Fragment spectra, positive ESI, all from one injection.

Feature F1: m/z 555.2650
555.263	100 C22H44NaO14+ (precursor)
393.209	21 C16H34NaO9+ (C6H10O5 lost)
283.151	8 C13H24NaO5+
311.149	2
89.060	2 C4H9O2+
123.043	2
55.961	1
-> Likely formula C22H44O14 ([M+Na]+, ion C22H44NaO14+). Class: Organooxygen compounds. This ion alone may not settle the call. (p = 0.89). Observed at 1.7 min.

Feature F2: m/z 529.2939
209.133	100
126.022	85 C2H8NO3S+
299.228	80
89.060	77
297.221	57 C21H29O+
298.225	57
476.247	51 C26H38NO5S+ (2 H2O + NH3 lost)
317.238	41
133.086	40
351.233	37
333.217	33 C19H29N2O3+ (C7H16O4S lost)
316.238	28
159.117	28 C12H15+
133.101	27 C10H13+
-> Likely formula C26H41NO7S ([M+NH4]+, ion C26H45N2O7S+). (p = 0.76). Observed at 2.5 min.

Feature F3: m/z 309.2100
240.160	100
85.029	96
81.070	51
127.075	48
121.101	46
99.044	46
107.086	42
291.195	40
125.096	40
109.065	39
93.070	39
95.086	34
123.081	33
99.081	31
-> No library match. Formula: undetermined. Low-mass fragments fit 121.101 C9H13+, 107.086 C8H11+, 95.086 C7H11+, 93.070 C7H9+, 85.029 C4H5O2+, 81.070 C6H9+. Observed at 2.5 min.

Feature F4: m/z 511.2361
511.236	100 C20H40NaO13+ (precursor)
349.183	19 C14H30NaO8+ (C6H10O5 lost)
350.186	2
140.068	1
193.049	1 C10H9O4+
70.065	1
86.097	1
151.039	1
400.003	1
223.961	1
212.037	1
109.029	1
160.148	1
89.060	1
-> Likely formula C20H40O13 ([M+Na]+, ion C20H40NaO13+). Class: Organooxygen compounds. This ion alone may not settle the call. (p = 0.90). Observed at 1.6 min.

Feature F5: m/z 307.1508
307.150	100 C15H24NaO5+ (precursor)
183.138	15 C11H19O2+ (C4H5NaO3 lost)
99.044	8 C5H7O2+
243.159	8 C13H23O4+ (C2HNaO lost)
267.120	6 C12H20NaO5+ (C3H4 lost)
159.092	6
93.070	5 C7H9+
71.050	5 C4H7O+
81.070	5 C6H9+
123.081	4 C8H11O+ (C7H13NaO4 lost)
95.086	4 C7H11+
273.133	4
125.096	4 C8H13O+ (C7H11NaO4 lost)
73.065	4 C4H9O+
-> Best ion formula, uncertain: C15H24NaO5+. (p = 0.63). Observed at 2.4 min.

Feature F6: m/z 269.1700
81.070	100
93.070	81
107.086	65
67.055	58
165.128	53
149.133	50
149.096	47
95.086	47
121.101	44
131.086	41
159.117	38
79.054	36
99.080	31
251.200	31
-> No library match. Formula: undetermined. Low-mass fragments fit 149.133 C11H17+, 121.101 C9H13+, 107.086 C8H11+, 95.086 C7H11+, 93.070 C7H9+, 81.070 C6H9+, 79.054 C6H7+, 67.055 C5H7+. Observed at 2.9 min.

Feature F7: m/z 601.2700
299.139	100 C17H19N2O3+
300.143	21
285.123	17 C16H17N2O3+
303.134	16 C16H19N2O4+
89.060	11
243.113	7 C14H15N2O2+
301.154	7 C17H21N2O3+
133.086	6
109.101	6 C8H13+
107.049	5 C7H7O+
297.123	5 C17H17N2O3+
95.085	5 C7H11+
81.070	4 C6H9+
253.133	4
-> Likely formula C33H36N4O7 ([M+H]+, ion C33H37N4O7+). Class: Tetrapyrroles and derivatives. (p = 0.90). Observed at 2.9 min.

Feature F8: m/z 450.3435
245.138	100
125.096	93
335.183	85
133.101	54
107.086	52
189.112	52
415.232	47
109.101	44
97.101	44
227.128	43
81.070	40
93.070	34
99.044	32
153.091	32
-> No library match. Formula: undetermined. Low-mass fragments fit 133.101 C10H13+, 109.101 C8H13+, 107.086 C8H11+, 97.101 C7H13+, 93.070 C7H9+, 81.070 C6H9+. Observed at 2.8 min.

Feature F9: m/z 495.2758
89.060	100
133.086	48
73.029	25 C3H5O2+
133.101	24 C10H13+
87.044	18 C4H7O2+
80.055	17
177.113	17
184.074	16 C9H12O4+•
283.242	15 C21H31+
159.117	14 C12H15+
495.275	13 C27H43O6S+ (precursor)
102.068	13
109.101	12 C8H13+
81.070	12 C6H9+
-> Likely formula C27H42O6S ([M+H]+, ion C27H43O6S+). (p = 0.81). Observed at 2.6 min.

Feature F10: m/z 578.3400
89.060	100 C4H9O2+
133.086	73 C6H13O3+
371.228	50 C16H35O9+
177.112	22 C8H17O4+
372.231	8
283.175	5 C12H27O7+
134.089	4
221.138	4 C10H21O5+
90.063	4
327.201	3
-> Best ion formula, uncertain: C24H52NO14+. Class: Organooxygen compounds. (p = 0.85). Observed at 1.7 min.

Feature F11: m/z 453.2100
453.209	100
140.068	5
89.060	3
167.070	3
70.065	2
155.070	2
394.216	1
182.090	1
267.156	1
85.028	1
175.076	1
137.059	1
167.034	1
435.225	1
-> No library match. Formula: undetermined. Low-mass fragments fit 89.060 C4H9O2+, 85.028 C4H5O2+, 70.065 C4H8N+. Often a marker: 89.060 (polyethylene glycol unit), 70.065 (proline immonium); isomers are possible. Observed at 1.9 min.

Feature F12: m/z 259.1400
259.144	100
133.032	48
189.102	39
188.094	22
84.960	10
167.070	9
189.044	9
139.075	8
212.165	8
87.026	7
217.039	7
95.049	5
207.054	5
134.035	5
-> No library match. Formula: undetermined. Observed at 1.5 min.

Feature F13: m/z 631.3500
89.060	100 C4H9O2+
133.086	58 C6H13O3+
87.044	37 C4H7O2+
99.044	31 C5H7O2+
155.070	18 C8H11O3+
111.044	18 C6H7O2+
69.034	15 C4H5O+
177.112	11 C8H17O4+
103.039	9 C4H7O3+
83.049	9 C5H7O+
125.060	7 C7H9O2+
181.050	7 C9H9O4+
73.029	6 C3H5O2+
131.070	5 C6H11O3+
-> Likely formula C28H54O15 ([M+H]+, ion C28H55O15+). (p = 0.86). Observed at 2.1 min.
Ranked candidates for C28H54O15 [M+H]+: OCCOCCOCCOCCOCCOCCOC1COC2C(OCCOCCOCCOCCOCCO)COC12 (in silico) 17% | something else 83%

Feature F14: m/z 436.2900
125.096	100 C8H13O+
81.070	79 C6H9+
95.086	76 C7H11+
109.101	64 C8H13+
173.118	62 C9H17O3+
107.085	57 C8H11+
97.101	54 C7H13+
189.112	51 C9H17O4+
99.044	48 C5H7O2+
227.127	47 C12H19O4+
228.131	46
93.070	44 C7H9+
155.107	43 C9H15O2+
119.086	42 C9H11+
-> Likely formula C21H38O8 ([M+NH4]+, ion C21H42NO8+). (p = 0.89). Observed at 2.8 min.

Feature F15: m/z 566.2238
303.086	100 C16H15O6+
151.039	18 C8H7O3+
304.089	17
123.044	6 C7H7O2+
139.039	6 C7H7O3+
165.055	4
181.049	4
-> Best ion formula, uncertain: C27H36NO12+. (p = 0.68). Observed at 1.7 min.

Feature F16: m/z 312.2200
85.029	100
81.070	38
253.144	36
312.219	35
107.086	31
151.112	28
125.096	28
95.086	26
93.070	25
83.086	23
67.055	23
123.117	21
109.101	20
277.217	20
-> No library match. Formula: undetermined. Low-mass fragments fit 123.117 C9H15+, 109.101 C8H13+, 107.086 C8H11+, 95.086 C7H11+, 93.070 C7H9+, 85.029 C4H5O2+, 83.086 C6H11+, 81.070 C6H9+, 67.055 C5H7+. Observed at 2.9 min.

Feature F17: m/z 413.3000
253.195	100 C19H25+ (C3H16N2O5 lost)
255.211	58 C19H27+ (C3H14N2O5 lost)
107.086	45 C8H11+
95.086	44 C7H11+
81.070	43 C6H9+
159.117	42 C12H15+
125.096	41 C8H13O+
395.295	40
99.044	35 C5H7O2+
351.218	33
93.070	30 C7H9+
157.101	30 C12H13+
209.117	30 C12H17O3+
147.117	29 C11H15+
-> Best ion formula, uncertain: C22H41N2O5+. This ion alone may not settle the call. (p = 0.58). Observed at 2.9 min.

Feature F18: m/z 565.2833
89.060	100 C4H9O2+
565.283	70 C24H46NaO13+ (precursor)
133.086	65 C6H13O3+
177.112	14 C8H17O4+
115.075	13 C6H11O2+
87.044	11 C4H7O2+
134.089	6
126.022	5
90.063	4
131.070	4 C6H11O3+
145.086	4
447.349	3
221.139	3
73.029	3
-> Best ion formula, uncertain: C24H46NaO13+. This ion alone may not settle the call. (p = 0.73). Observed at 2.0 min.

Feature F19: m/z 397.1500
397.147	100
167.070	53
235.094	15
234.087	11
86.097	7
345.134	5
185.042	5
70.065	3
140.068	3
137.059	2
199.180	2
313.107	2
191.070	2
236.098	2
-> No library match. Formula: undetermined. Low-mass fragments fit 86.097 C5H12N+, 70.065 C4H8N+. Observed at 1.6 min.

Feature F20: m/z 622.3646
89.060	100 C4H9O2+
133.086	62 C6H13O3+
415.254	27 C18H39O10+
177.112	15 C8H17O4+
184.170	6 C11H22NO+
221.138	4 C10H21O5+
416.259	4
-> Likely formula C26H52O15 ([M+NH4]+, ion C26H56NO15+). (p = 0.71). Observed at 1.8 min.
Ranked candidates for C26H52O15 [M+NH4]+: CC1OC(OCCOCCOCCOCCOCCOCCOCCOCCOCCOCCO)C(O)C(O)C1O (in silico) 10% | OCCOCCOCCOCCOCCOCCOCCOCCOCCOCCOC1CC(O)C(O)C(CO)O1 (in silico) 3% | something else 87%

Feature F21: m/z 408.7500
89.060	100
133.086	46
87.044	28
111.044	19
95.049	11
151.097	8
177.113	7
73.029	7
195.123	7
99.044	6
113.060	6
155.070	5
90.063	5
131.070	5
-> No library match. Formula: undetermined. Low-mass fragments fit 89.060 C4H9O2+, 87.044 C4H7O2+, 73.029 C3H5O2+. Often a marker: 89.060 (polyethylene glycol unit); isomers are possible. Observed at 2.0 min.

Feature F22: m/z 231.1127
231.113	100 C13H15N2O2+ (precursor)
83.061	34 C4H7N2+ (C9H8O2 lost)
186.149	28
135.081	12 C9H11O+ (C4H4N2O lost)
131.049	12 C9H7O+ (C4H8N2O lost)
195.102	12
107.049	9 C7H7O+ (C6H8N2O lost)
103.054	9 C8H7+ (C5H8N2O2 lost)
112.112	8
111.044	8 C6H7O2+ (C7H8N2 lost)
95.086	7 C7H11+ (C6H4N2O2 lost)
158.117	7
155.070	7
213.112	6
-> Likely formula C13H14N2O2 ([M+H]+, ion C13H15N2O2+). (p = 0.84). Observed at 1.6 min.
Ranked candidates for C13H14N2O2 [M+H]+: 2-(2-methylimidazol-1-yl)-3-phenylpropanoic acid, Cc1nccn1C(Cc1ccccc1)C(=O)O 12% | something else 88%

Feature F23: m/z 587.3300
89.060	100 C4H9O2+
133.086	52 C6H13O3+
87.044	38 C4H7O2+
99.044	34 C5H7O2+
111.044	19 C6H7O2+
155.070	17 C8H11O3+
69.034	14 C4H5O+
125.060	9 C7H9O2+
83.049	9 C5H7O+
177.112	9 C8H17O4+
173.081	7 C8H13O4+
131.070	5 C6H11O3+
73.029	5 C3H5O2+
137.060	5 C8H9O2+
-> Likely formula C26H50O14 ([M+H]+, ion C26H51O14+). (p = 0.90). Observed at 2.0 min.
Ranked candidates for C26H50O14 [M+H]+: OCCOCCOCCOCCOCCOC1COC2C(OCCOCCOCCOCCOCCO)COC12 (in silico) 9% | O=C(CCCCC(=O)OCCOCCOCCOCCOCCO)OCCOCCOCCOCCOCCO (in silico) 4% | something else 87%

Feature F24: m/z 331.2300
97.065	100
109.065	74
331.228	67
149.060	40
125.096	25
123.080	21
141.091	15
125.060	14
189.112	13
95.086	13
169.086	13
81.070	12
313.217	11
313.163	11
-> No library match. Ranked ion formulas (unconfirmed): C18H35O3S+ 0.36. Low-mass fragments fit 95.086 C7H11+, 81.070 C6H9+. Observed at 2.6 min.

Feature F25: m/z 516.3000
89.060	100 C4H9O2+
133.086	53 C6H13O3+
87.044	39 C4H7O2+
99.044	37 C5H7O2+
111.044	25 C6H7O2+
155.070	23 C8H11O3+
499.275	17 C22H43O12+ (NH3 lost)
69.034	16 C4H5O+
125.060	10 C7H9O2+
177.112	10 C8H17O4+
83.049	9 C5H7O+
131.070	7 C6H11O3+
305.159	7
73.029	6 C3H5O2+
-> Best ion formula, uncertain: C22H46NO12+. (p = 0.69). Observed at 1.9 min.
Ranked candidates for C22H42O12 [M+NH4]+: OCCOCCOCCOCCOC1COC2C(OCCOCCOCCOCCO)COC12 28% | O=C(CCCCC(=O)OCCOCCOCCOCCO)OCCOCCOCCOCCO 6% | OCCOCCOCCOCCOCCOC1COC2C(OCCOCCOCCO)COC12 (in silico) 3% | something else 63%

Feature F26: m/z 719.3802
204.087	100 C8H14NO5+
181.050	95 C9H9O4+
126.055	77 C6H8NO2+
84.045	15 C4H6NO+
138.055	14 C7H8NO2+
182.053	13
205.089	8
168.065	8 C8H10NO3+
199.061	6 C9H11O5+
186.076	5 C8H12NO4+
127.058	5
155.071	4 C8H11O3+
343.103	4 C15H19O9+
325.092	4 C15H17O8+
-> Best ion formula, uncertain: C34H59N2O12S+. (p = 0.50). Observed at 2.7 min.

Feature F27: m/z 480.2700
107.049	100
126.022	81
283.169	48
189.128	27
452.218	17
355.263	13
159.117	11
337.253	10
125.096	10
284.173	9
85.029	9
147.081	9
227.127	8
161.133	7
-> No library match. Formula: undetermined. Low-mass fragments fit 161.133 C12H17+, 159.117 C12H15+, 85.029 C4H5O2+. Observed at 2.7 min.

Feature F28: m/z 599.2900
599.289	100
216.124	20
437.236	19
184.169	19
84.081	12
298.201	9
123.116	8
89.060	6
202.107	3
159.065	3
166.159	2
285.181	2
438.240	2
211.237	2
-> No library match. Formula: undetermined. Mass differences fit C6H10O5 to 437.236. Low-mass fragments fit 166.159 C11H20N+, 123.116 C9H15+, 89.060 C4H9O2+, 84.081 C5H10N+. Often a marker: 89.060 (polyethylene glycol unit), 84.081 (lysine or pipecolate immonium); isomers are possible. Observed at 1.8 min.

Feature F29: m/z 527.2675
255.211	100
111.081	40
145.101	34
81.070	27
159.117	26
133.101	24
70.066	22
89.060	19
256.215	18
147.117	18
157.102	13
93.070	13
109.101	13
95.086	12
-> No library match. Formula: undetermined. Low-mass fragments fit 159.117 C12H15+, 157.102 C12H13+, 147.117 C11H15+, 145.101 C11H13+, 133.101 C10H13+, 109.101 C8H13+, 95.086 C7H11+, 93.070 C7H9+, 89.060 C4H9O2+, 81.070 C6H9+, 70.066 C4H8N+. Often a marker: 89.060 (polyethylene glycol unit), 70.066 (proline immonium); isomers are possible. Observed at 2.7 min.

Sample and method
Organism or sample type: Homo sapiens
Instrument: Q Exactive
Study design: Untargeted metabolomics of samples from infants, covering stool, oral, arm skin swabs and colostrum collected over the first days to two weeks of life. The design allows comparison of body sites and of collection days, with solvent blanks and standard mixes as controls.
Time: day 5
Material: feces
Extract: ethanol-water (9:1)
Method: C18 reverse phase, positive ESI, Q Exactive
